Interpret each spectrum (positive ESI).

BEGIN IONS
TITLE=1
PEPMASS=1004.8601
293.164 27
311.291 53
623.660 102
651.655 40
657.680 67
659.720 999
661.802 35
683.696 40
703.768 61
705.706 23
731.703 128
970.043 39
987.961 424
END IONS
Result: Ion formula probably C65H114NO6+. Elutes at 71.8 min.

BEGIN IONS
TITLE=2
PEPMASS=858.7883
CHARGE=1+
240.264 105
537.614 21
573.629 25
575.601 193
600.866 21
601.650 999
602.579 35
841.765 86 C55H101O5+ (loss of NH3)
END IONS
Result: Ion formula probably C55H104NO5+. Confidence 0.68. Elutes at 71.6 min.

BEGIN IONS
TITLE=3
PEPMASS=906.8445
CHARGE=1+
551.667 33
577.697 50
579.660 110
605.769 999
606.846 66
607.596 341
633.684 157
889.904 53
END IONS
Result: Ion formula probably C57H112NO6+. Elutes at 72.4 min.

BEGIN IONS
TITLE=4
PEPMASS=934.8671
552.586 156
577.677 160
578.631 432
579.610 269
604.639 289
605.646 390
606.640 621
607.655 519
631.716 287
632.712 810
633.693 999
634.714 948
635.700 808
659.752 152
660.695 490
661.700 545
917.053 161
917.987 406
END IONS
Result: Ion formula C59H114NO6+; adduct and structure open. What was isolated is the M+2 isotope of that ion. Elutes at 72.5 min.

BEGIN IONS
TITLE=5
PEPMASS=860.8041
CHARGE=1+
240.253 132
575.620 434
577.634 209
579.555 27
603.640 999 C42H83O+
604.661 26
843.042 27
843.901 61
END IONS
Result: Ion formula probably C55H106NO5+. Confidence 0.58. Elutes at 72.2 min.

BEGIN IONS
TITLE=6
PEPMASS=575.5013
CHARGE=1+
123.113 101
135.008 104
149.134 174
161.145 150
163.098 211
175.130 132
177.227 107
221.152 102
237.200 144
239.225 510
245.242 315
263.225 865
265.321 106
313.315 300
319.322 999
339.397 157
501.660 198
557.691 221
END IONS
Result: Ion formula C37H67O4+; adduct and structure open. A better scan would help confirm this. Some main peaks are unassigned, so the spectrum may be mixed. Elutes at 71.6 min.

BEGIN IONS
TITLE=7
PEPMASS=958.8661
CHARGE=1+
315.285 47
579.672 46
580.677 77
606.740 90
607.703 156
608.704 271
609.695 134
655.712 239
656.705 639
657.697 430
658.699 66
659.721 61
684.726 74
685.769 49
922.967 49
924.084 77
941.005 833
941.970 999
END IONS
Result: Ion formula probably C61H114NO6+. What was isolated is the M+2 isotope of that ion. Elutes at 72.3 min.

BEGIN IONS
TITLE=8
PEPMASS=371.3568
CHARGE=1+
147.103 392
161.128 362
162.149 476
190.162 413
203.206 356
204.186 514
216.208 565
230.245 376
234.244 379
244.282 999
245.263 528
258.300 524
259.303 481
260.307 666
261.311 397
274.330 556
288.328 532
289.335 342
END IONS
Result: Low-mass fragments fit 162.149 C8H20NO2+. Elutes at 72.5 min.

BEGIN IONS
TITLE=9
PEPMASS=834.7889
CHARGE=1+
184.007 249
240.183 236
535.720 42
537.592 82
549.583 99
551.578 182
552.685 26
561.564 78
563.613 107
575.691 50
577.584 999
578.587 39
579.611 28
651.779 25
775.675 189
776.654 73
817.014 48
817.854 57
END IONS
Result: Ion formula probably C53H104NO5+. Elutes at 72.2 min.

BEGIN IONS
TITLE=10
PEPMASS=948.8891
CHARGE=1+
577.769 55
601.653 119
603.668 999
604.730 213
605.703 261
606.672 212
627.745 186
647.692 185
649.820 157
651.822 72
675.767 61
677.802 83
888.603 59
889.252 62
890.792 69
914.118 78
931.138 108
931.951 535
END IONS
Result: Ion formula probably C60H118NO6+. A better scan would help confirm this. Elutes at 72.0 min.

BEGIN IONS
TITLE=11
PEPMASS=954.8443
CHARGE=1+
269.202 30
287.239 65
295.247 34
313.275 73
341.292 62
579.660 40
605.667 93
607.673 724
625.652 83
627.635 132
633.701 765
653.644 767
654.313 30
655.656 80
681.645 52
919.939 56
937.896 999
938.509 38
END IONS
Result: Ion formula probably C61H112NO6+. Elutes at 72.0 min.

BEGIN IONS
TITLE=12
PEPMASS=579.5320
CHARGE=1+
95.085 548 C7H11+
96.089 39
97.101 235 C7H13+
109.101 409 C8H13+
110.104 23
111.117 113 C8H15+
121.101 45 C9H13+
123.117 235 C9H15+
125.132 31 C9H17+
135.117 42 C10H15+
137.132 106 C10H17+
151.148 49 C11H19+
165.163 28 C12H21+
221.226 32 C16H29+
239.237 152 C16H31O+
266.256 25
267.268 76 C18H35O+
579.534 999 precursor
END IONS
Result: Ion formula probably C37H71O4+. Elutes at 72.0 min.

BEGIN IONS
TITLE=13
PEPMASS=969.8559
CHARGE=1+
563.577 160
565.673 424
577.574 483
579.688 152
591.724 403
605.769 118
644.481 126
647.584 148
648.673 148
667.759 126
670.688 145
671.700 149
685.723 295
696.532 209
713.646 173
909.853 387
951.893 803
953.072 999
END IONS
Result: Ion formula probably C61H113N2O6+. This ion alone may not settle the call. Elutes at 71.6 min.

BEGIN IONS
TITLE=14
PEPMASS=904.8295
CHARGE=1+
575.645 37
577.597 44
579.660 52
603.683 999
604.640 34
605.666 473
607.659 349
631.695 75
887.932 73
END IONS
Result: Ion formula C57H110NO6+; adduct and structure open. A better scan would help confirm this. Elutes at 72.2 min.

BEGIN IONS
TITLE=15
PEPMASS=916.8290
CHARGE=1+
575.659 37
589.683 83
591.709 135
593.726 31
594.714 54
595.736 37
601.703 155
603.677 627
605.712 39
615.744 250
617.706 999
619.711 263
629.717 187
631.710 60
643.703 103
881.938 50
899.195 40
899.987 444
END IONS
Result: Ion formula probably C58H110NO6+. Elutes at 71.6 min.

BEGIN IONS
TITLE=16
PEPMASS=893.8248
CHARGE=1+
95.085 710 C7H11+
97.101 331 C7H13+
109.101 465 C8H13+
123.117 293 C9H15+
315.268 545 C22H35O+
578.520 373
590.523 440
591.526 818
592.531 987 C37H70NO4+
593.542 867
594.549 999
595.556 673
596.559 549 C37H74NO4+
604.538 398
605.541 836
606.545 733 C38H72NO4+
619.557 350
620.562 418 C39H74NO4+
END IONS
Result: Ion formula probably C55H109N2O6+. This ion alone may not settle the call. Confidence 0.87. Elutes at 71.7 min.

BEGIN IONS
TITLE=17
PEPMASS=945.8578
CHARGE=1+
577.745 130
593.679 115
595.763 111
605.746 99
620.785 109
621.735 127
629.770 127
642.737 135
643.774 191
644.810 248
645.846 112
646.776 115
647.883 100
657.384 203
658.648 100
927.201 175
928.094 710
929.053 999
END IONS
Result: Ion formula probably C59H113N2O6+. This ion alone may not settle the call. Elutes at 71.9 min.

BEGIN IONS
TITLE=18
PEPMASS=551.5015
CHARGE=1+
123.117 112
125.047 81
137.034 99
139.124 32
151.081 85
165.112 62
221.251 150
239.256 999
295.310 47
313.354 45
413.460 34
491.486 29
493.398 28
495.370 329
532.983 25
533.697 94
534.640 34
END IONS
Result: Ion formula C35H67O4+; adduct and structure open. A better scan would help confirm this. Elutes at 72.3 min.

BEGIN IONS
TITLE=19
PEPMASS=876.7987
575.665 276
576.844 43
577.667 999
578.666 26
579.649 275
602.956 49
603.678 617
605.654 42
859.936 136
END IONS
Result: Ion formula C55H106NO6+; adduct and structure open. A better scan would help confirm this. Elutes at 72.1 min.

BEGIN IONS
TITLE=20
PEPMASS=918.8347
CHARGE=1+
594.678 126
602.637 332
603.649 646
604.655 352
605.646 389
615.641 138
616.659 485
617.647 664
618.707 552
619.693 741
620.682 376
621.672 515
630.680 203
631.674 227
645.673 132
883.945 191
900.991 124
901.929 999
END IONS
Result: Ion formula probably C58H110NO6+. What was isolated is the M+2 isotope of that ion. Elutes at 71.8 min.

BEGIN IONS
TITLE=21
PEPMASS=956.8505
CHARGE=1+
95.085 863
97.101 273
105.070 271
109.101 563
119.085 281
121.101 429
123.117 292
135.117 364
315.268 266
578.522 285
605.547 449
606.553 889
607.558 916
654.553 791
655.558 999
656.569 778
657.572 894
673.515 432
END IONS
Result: Ion formula probably C61H112NO6+. What was isolated is the M+2 isotope of that ion. Elutes at 71.6 min.

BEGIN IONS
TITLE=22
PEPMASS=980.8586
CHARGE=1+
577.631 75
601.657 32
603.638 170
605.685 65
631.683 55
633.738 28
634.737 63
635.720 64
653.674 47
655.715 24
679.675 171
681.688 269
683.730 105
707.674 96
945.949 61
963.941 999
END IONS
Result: Ion formula probably C63H114NO6+. Some main peaks are unassigned, so the spectrum may be mixed. Elutes at 71.7 min.

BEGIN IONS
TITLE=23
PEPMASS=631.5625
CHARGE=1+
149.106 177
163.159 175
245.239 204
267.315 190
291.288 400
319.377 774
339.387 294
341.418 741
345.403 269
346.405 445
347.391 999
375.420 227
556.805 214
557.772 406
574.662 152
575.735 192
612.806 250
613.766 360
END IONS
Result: Ion formula C41H75O4+; adduct and structure open. A better scan would help confirm this. Some main peaks are unassigned, so the spectrum may be mixed. Elutes at 72.1 min.

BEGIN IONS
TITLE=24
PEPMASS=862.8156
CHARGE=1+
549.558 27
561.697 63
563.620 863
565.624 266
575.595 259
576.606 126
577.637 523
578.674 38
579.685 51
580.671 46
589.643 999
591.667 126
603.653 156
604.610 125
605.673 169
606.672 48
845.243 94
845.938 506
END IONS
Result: Ion formula probably C55H108NO5+. A better scan would help confirm this. Elutes at 72.4 min.

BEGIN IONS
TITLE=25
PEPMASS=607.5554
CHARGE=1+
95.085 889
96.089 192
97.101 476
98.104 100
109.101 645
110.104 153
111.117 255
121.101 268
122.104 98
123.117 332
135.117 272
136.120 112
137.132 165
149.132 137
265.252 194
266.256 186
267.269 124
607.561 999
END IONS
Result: Low-mass fragments fit 149.132 C11H17+, 137.132 C10H17+, 135.117 C10H15+, 123.117 C9H15+, 121.101 C9H13+, 111.117 C8H15+, 109.101 C8H13+, 97.101 C7H13+, 95.085 C7H11+. Candidate ion formulas, none certain: C39H76O2P+, score 0.83. If right, neutral C39H75O2P, [M+H]+. Elutes at 71.9 min.

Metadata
Sample origin: Papio anubis
MS platform: LTQ Orbitrap Velos (Thermo Scientific)
This injection: material: fetal cardiac tissue
Project: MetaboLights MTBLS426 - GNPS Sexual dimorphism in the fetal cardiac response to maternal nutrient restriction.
